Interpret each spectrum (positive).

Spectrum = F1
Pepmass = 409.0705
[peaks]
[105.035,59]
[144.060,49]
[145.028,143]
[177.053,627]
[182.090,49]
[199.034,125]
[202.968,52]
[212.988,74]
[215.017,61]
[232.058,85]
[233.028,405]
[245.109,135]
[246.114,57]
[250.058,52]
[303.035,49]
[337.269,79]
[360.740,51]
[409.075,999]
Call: Likely O-Feruloylgalactaric acid, COc1cc(C=CC(=O)OC(C(=O)O)C(O)C(O)C(O)C(=O)O)ccc1O (C16H18O11, [M+Na]+). Class: Organooxygen compounds. This scan alone may not settle the call. (p = 0.80). Retention 80 s.
Possible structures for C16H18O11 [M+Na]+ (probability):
  0.80 O-Feruloylgalactaric acid, COc1cc(C=CC(=O)OC(C(=O)O)C(O)C(O)C(O)C(=O)O)ccc1O
  0.20 other
Annotated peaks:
  409.075 precursor
  303.035 C11H11O10+
  212.988 C4H5O10+
  202.968 C2H3O11+
  145.028 C9H5O2+

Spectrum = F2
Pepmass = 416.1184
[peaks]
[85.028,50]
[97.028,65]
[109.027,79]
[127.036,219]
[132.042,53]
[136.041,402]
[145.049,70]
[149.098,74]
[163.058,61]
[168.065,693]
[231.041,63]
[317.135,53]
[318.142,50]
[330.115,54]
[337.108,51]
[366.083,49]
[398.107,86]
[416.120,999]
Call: Likely formula C17H21NO11 ([M+H]+, ion C17H22NO11+). This scan alone may not settle the call. (p = 0.92). Retention 162 s.
Annotated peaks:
  416.120 precursor
  398.107 C17H20NO10+ (H2O lost)
  366.083 C16H16NO9+ (CH6O2 lost)
  168.065 C8H10NO3+
  145.049 C6H9O4+
  97.028 C5H5O2+
  85.028 C4H5O2+

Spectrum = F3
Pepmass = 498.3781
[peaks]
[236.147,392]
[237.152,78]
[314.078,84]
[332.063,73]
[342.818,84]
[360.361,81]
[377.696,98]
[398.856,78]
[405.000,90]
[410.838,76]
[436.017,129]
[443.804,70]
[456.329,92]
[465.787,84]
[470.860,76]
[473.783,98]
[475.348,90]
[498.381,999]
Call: Ion formula probably C28H52NO6+. Retention 450 s.

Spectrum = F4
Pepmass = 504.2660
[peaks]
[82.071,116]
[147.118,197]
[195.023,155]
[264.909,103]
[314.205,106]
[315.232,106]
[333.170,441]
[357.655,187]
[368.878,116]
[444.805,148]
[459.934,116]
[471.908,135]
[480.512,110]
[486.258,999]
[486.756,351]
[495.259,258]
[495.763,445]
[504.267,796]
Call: By mass alone: 147.118 C11H15+. Retention 480 s.

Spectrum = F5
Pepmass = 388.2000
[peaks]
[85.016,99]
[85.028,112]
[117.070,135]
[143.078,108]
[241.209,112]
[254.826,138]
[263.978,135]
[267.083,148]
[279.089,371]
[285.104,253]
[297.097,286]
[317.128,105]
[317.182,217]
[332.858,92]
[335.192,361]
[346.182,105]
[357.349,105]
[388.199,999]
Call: By mass alone: 117.070 C9H9+, 85.028 C4H5O2+. Retention 532 s.

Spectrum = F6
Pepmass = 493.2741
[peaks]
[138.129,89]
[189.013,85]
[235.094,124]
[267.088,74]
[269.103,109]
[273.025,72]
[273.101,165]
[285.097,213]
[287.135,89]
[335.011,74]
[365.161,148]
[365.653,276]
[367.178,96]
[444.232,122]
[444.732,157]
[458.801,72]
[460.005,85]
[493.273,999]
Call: By mass alone: 138.129 C9H16N+. Retention 590 s.

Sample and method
Source: Citrus sinensis
Instrument: maXis 4G
Preparation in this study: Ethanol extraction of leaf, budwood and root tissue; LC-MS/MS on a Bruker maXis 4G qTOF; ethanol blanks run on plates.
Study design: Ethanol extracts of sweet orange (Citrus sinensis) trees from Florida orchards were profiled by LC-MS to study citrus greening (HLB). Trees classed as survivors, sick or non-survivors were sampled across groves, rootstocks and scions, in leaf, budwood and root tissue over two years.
Sample metadata: extract: ethanol; material: Leaf; strain: Hamlin scion
Project: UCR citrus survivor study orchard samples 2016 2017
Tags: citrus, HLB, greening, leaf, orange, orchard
